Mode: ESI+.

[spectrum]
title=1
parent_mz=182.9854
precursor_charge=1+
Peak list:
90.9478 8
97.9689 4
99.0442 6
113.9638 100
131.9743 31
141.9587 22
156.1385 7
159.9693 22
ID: Reads as inorganic or metal-containing ion. Estimated probability 0.80. Eluted at 4.2 min.

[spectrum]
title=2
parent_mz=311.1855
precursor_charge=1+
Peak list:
153.0546 8 <C8H9O3+>
181.0492 5 <C9H9O4+>
191.1067 5 <C12H15O2+>
209.1173 100 <C12H17O3+>
237.1123 71 <C13H17O4+ (C4H10O lost)>
255.1230 14 <C13H19O5+ (C4H8 lost)>
293.1746 6 <C17H25O4+ (H2O lost)>
311.1852 7 <C17H27O5+ precursor>
ID: Likely formula C17H26O5 ([M+H]+, ion C17H27O5+). Estimated probability 0.83. Eluted at 4.2 min.

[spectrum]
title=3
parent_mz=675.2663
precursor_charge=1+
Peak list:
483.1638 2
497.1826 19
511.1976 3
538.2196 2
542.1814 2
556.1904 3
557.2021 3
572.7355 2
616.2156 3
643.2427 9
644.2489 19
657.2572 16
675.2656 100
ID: Mass differences fit H2O to 657.2572, CH4O to 643.2427. Candidate ion formulas, none certain: C32H40FN4O11+ 0.80; C35H39N4O10+ 0.17. Top candidate: [M+H]+ of C32H39FN4O11. Under C32H40FN4O11+: main product ions: 657.2572 C32H38FN4O10+, 643.2427 C31H36FN4O10+, 616.2156 C31H35FNO11+. Eluted at 4.2 min.

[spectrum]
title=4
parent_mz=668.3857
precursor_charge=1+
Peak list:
81.0701 33 <C6H9+>
85.0286 19 <C4H5O2+>
91.0388 13 <C3H7O3+>
95.0854 30 <C7H11+>
109.1014 16 <C8H13+>
121.1010 17 <C9H13+>
123.1170 13 <C9H15+>
133.1011 16 <C10H13+>
135.1165 15 <C10H15+>
137.1324 16 <C10H17+>
145.0494 11 <C6H9O4+>
147.1170 11 <C11H15+>
151.1485 16 <C11H19+>
161.1325 14 <C12H17+>
163.0601 13 <C6H11O5+>
217.1950 89 <C16H25+>
235.2059 100 <C16H27O+>
309.2426 50 <C19H33O3+>
ID: Best ion formula, uncertain: C31H58NO14+. Eluted at 4.2 min.

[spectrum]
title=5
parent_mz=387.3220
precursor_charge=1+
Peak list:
115.0866 100 <C5H11N2O+>
116.0706 10 <C5H10NO2+>
351.3007 11 <C21H39N2O2+ (2 H2O lost)>
369.3118 11 <C21H41N2O3+ (H2O lost)>
387.3218 6 <C21H43N2O4+ precursor>
ID: Tentatively 3-hydroxyhexadecanoyl ornithine, CCCCCCCCCCCCCC(O)CC(=O)NC(CCCN)C(=O)O or a related isomer (C21H42N2O4, [M+H]+). Estimated probability 0.62. Eluted at 4.3 min.
Ranked candidates for C21H42N2O4 [M+H]+: 3-hydroxyhexadecanoyl ornithine, CCCCCCCCCCCCCC(O)CC(=O)NC(CCCN)C(=O)O, p=0.62; not listed, p=0.38

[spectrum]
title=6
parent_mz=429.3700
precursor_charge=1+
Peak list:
88.0758 4 <C4H10NO+>
112.0759 5 <C6H10NO+>
113.0708 3 <C5H9N2O+>
114.0550 2 <C5H8NO2+>
116.0706 43 <C5H10NO2+>
158.0812 15 <C7H12NO3+>
303.6698 2
352.2849 12 <C21H38NO3+ (C3H11NO lost)>
370.2955 24 <C21H40NO4+ (C3H9N lost)>
429.3687 100 <C24H49N2O4+ precursor>
ID: Best ion formula, uncertain: C24H49N2O4+. Estimated probability 0.69. Eluted at 4.4 min.

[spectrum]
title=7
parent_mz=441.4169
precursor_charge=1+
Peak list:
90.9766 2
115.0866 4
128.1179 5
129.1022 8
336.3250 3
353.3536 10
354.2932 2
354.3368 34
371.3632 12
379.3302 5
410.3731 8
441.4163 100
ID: Mass differences fit CH5N to 410.3731. Low-mass fragments fit 128.1179 C6H14N3+, 115.0866 C5H11N2O+. Candidate ion formulas, none certain: C25H53N4O2+ 0.32. Eluted at 4.4 min.

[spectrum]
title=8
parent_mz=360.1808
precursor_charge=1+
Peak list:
105.0335 20 <C7H5O+>
106.0369 10
115.0754 23 <C6H11O2+>
149.0598 100 <C9H9O2+>
150.0631 74
ID: Best ion formula, uncertain: C20H26NO5+. Estimated probability 0.53. Eluted at 4.6 min.

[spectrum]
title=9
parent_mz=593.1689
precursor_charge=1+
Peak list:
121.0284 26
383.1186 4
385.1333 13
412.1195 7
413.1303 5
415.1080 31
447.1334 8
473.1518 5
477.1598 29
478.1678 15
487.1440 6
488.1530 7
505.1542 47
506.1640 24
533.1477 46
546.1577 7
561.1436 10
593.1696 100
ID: Mass differences fit CH4O to 561.1436, C2H4O2 to 533.1477. Candidate ion formulas, none certain: C24H33O17+ 0.42. Eluted at 4.7 min.

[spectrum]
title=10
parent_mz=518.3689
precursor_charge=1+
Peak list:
81.0701 10 <C6H9+>
85.0288 7 <C4H5O2+>
93.0696 6 <C7H9+>
95.0856 7 <C7H11+>
102.0550 6 <C4H8NO2+>
109.1013 9 <C8H13+>
121.1012 8 <C9H13+>
324.3260 71 <C21H42NO+>
342.3360 41 <C21H44NO2+>
366.3378 14 <C23H44NO2+>
384.3482 7 <C23H46NO3+>
407.3400 14 <C25H45NO3+•>
415.2843 7 <C26H39O4+>
431.2759 46
464.3397 6 <C27H46NO5+ (3 H2O lost)>
482.3506 7
500.3591 27 <C27H50NO7+ (H2O lost)>
518.3684 100 <C27H52NO8+ precursor>
ID: Best ion formula, uncertain: C27H52NO8+. Estimated probability 0.76. Eluted at 4.7 min.

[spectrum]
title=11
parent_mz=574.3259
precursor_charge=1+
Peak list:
81.0700 8 <C6H9+>
83.0856 9 <C6H11+>
85.1012 9 <C6H13+>
95.0855 15 <C7H11+>
97.1011 5 <C7H13+>
109.1011 10 <C8H13+>
123.1166 5 <C9H15+>
239.2368 24 <C16H31O+>
257.2475 6 <C16H33O2+>
313.2735 100 <C19H37O3+>
331.2842 10 <C19H39O4+>
539.2874 5 <C25H47O10S+ (H2O + NH3 lost)>
ID: A weak lead: SQMG 16:0, C25H48O11S, [M+NH4]+. Estimated probability 0.59. Eluted at 4.8 min.

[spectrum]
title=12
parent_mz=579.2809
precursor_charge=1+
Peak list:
115.0366 5 <C3H8NaO3+>
149.0211 6
230.9932 8
249.0037 6
341.0497 10 <C9H18NaO10S+>
353.2660 100 <C19H38NaO4+>
579.2802 14 <C25H48NaO11S+ precursor>
ID: Probably SQMG 16:0, C25H48O11S, as [M+Na]+. Estimated probability 0.73. Eluted at 4.8 min.

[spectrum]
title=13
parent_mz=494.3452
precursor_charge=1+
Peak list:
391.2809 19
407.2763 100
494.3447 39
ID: Candidate ion formulas, none certain: C26H49NNaO6+ 0.12. Eluted at 4.8 min.

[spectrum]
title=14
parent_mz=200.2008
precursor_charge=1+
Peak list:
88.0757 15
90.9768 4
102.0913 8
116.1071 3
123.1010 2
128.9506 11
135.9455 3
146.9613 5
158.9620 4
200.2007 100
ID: Tentatively Dodecanamide, CCCCCCCCCCCC(N)=O or a related isomer (C12H25NO, [M+H]+). Eluted at 4.8 min.

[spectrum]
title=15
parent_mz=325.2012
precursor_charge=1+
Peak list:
111.0440 5 <C6H7O2+>
153.0545 7 <C8H9O3+>
181.0497 5 <C9H9O4+>
191.1064 5 <C12H15O2+>
209.1171 100 <C12H17O3+>
237.1121 88 <C13H17O4+ (C5H12O lost)>
269.1383 20 <C14H21O5+ (C4H8 lost)>
293.1747 8 <C17H25O4+ (CH4O lost)>
307.2263 6
325.2006 5 <C18H29O5+ precursor>
ID: Likely formula C18H28O5 ([M+H]+, ion C18H29O5+). Estimated probability 0.84. Eluted at 4.8 min.

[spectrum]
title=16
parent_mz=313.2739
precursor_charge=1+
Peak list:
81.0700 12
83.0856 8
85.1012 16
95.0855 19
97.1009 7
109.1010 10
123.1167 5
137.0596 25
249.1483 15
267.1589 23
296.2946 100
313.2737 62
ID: Best ion formula, uncertain: C19H37O3+. Eluted at 4.8 min.

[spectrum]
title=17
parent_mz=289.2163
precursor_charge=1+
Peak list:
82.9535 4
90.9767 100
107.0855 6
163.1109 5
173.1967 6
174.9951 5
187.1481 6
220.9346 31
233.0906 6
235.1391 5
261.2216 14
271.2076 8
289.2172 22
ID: Ion formula C19H29O2+; adduct and structure open. This scan alone may not settle the call. Much of the strong signal is not assigned to this ion. Eluted at 4.9 min.

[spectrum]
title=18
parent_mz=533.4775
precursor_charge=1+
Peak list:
79.0544 16 <C6H7+>
81.0701 81 <C6H9+>
83.0857 23 <C6H11+>
93.0700 29 <C7H9+>
95.0855 100 <C7H11+>
97.1013 26 <C7H13+>
107.0856 22 <C8H11+>
109.1012 52 <C8H13+>
121.1012 63 <C9H13+>
123.1168 28 <C9H15+>
135.1168 44 <C10H15+>
137.1323 14 <C10H17+>
149.1325 19 <C11H17+>
317.2841 11
425.4146 15
443.4246 36 <C31H55O+ (H10O5 lost)>
461.4352 44 <C31H57O2+ (H8O4 lost)>
479.4461 16 <C31H59O3+ (3 H2O lost)>
ID: Likely formula C31H64O6 ([M+H]+, ion C31H65O6+). Estimated probability 0.81. Eluted at 4.9 min.

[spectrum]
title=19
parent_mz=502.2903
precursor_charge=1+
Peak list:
81.0700 8 <C6H9+>
83.0856 10 <C6H11+>
93.0700 6 <C7H9+>
95.0853 12 <C7H11+>
97.1011 8 <C7H13+>
107.0853 6 <C8H11+>
109.1007 10 <C8H13+>
120.9661 88
121.1011 9 <C9H13+>
135.1171 8 <C10H15+>
145.9980 7 <C2H6NNaO3P+>
162.0649 5
164.0081 74 <C2H8NNaO4P+>
195.0015 5
313.2730 22 <C19H37O3+>
339.2891 100 <C21H39O3+>
459.2481 77 <C21H41NaO7P+ (C2H5N lost)>
502.2963 38 <C23H46NNaO7P+ precursor>
ID: Likely formula C23H46NO7P ([M+Na]+, ion C23H46NNaO7P+). Estimated probability 0.99. Eluted at 4.9 min.

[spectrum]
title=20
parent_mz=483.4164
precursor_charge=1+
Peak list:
88.0757 3 <C4H10NO+>
95.0855 2 <C7H11+>
104.1070 10 <C5H14NO+>
112.0757 6 <C6H10NO+>
116.0706 38 <C5H10NO2+>
158.0812 14 <C7H12NO3+>
314.2784 2
396.2801 2
406.3315 8 <C25H44NO3+ (C3H11NO lost)>
424.3420 19 <C25H46NO4+ (C3H9N lost)>
483.4159 100 <C28H55N2O4+ precursor>
ID: Best ion formula, uncertain: C28H55N2O4+. Class: Carboxylic acids and derivatives. Estimated probability 0.70. Eluted at 5.0 min.

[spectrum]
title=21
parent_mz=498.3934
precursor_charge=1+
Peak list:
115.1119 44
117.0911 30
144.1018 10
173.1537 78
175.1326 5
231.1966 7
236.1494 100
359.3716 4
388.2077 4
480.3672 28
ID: Low-mass fragments fit 117.0911 C6H13O2+, 115.1119 C7H15O+. Eluted at 5.0 min.

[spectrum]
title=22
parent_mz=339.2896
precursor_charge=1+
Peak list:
81.0702 16 <C6H9+>
83.0857 23 <C6H11+>
93.0701 9 <C7H9+>
95.0857 21 <C7H11+>
97.0645 4 <C6H9O+>
97.1012 13 <C7H13+>
107.0854 5 <C8H11+>
109.1013 11 <C8H13+>
111.1167 6 <C8H15+>
121.1012 11 <C9H13+>
135.1165 11 <C10H15+>
149.1326 5 <C11H17+>
322.3105 100
339.2895 69 <C21H39O3+ precursor>
ID: Ion formula C21H39O3+; adduct and structure open. This scan alone may not settle the call. Estimated probability 0.90. Eluted at 5.0 min.

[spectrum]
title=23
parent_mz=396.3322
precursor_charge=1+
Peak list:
85.1014 24 <C6H13+>
89.0598 100 <C4H9O2+>
133.0859 50 <C6H13O3+>
177.1122 10 <C8H17O4+>
229.2164 6
239.1489 18 <C10H23O6+>
263.1752 4
273.2426 4
379.3053 25 <C20H43O6+ (NH3 lost)>
ID: Tentatively 2-[2-[2-[2-(2-decoxyethoxy)ethoxy]ethoxy]ethoxy]ethanol, CCCCCCCCCCOCCOCCOCCOCCOCCO or a related isomer (C20H42O6, [M+NH4]+). Estimated probability 0.51. Eluted at 5.0 min.
Ranked candidates for C20H42O6 [M+NH4]+: 2-[2-[2-[2-(2-decoxyethoxy)ethoxy]ethoxy]ethoxy]ethanol, CCCCCCCCCCOCCOCCOCCOCCOCCO, p=0.51; CCCCC(C)CCCCOCCOCCOCCOCCOCCO, p=0.06; CCCCCCC(C)CCOCCOCCOCCOCCOCCO, p=0.05; CC(C)CCCCCCCOCCOCCOCCOCCOCCO, p=0.04; CCCCCC(C)CCCOCCOCCOCCOCCOCCO, p=0.04; not listed, p=0.30

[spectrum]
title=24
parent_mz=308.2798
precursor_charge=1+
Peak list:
85.1013 19 <C6H13+>
89.0597 100
107.0701 5 <C4H11O3+>
133.0859 28
151.0964 78 <C6H15O4+>
291.2530 25 <C16H35O4+ (NH3 lost)>
ID: Tentatively 2-[2-(2-decoxyethoxy)ethoxy]ethanol, CCCCCCCCCCOCCOCCOCCO or a related isomer (C16H34O4, [M+NH4]+). Estimated probability 0.56. Eluted at 5.0 min.
Ranked candidates for C16H34O4 [M+NH4]+: 2-[2-(2-decoxyethoxy)ethoxy]ethanol, CCCCCCCCCCOCCOCCOCCO, p=0.56; 2-[2-[2-(8-methylnonoxy)ethoxy]ethoxy]ethanol, CC(C)CCCCCCCOCCOCCOCCO, p=0.11; not listed, p=0.33

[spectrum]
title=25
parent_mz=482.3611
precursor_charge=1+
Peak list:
86.0965 10 <C5H12N+>
104.1070 100 <C5H14NO+>
124.9998 6 <C2H6O4P+>
184.0733 14 <C5H15NO4P+>
482.3605 20 <C24H53NO6P+ precursor>
ID: Probably LPC O-16:0, C24H52NO6P, as [M+H]+. Estimated probability 0.84. Eluted at 5.0 min.

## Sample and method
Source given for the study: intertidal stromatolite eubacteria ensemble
Mass spectrometer: Q Exactive
Preparation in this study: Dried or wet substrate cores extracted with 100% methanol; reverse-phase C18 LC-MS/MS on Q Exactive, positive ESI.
Run details: core depth: 0-1cm; material: stromatolite substrate core; setting: Middle of pool; extract: methanol (100%); method: C18 reverse phase, positive ESI, Q Exactive; time: day 2
Study: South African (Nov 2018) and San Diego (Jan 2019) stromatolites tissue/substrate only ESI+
